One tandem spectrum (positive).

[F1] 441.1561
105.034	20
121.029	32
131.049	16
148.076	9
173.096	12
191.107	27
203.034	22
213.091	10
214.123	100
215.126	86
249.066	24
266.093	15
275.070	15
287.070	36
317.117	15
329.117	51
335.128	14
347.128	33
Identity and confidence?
Reads as calcium adduct ion (CaC16H30N2O8Na+). (p = 0.55). It comes off at 1915 s.

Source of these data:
Source: Aspergillus terreus
Instrument: Q Exactive
Title: FAC-MS A terreus
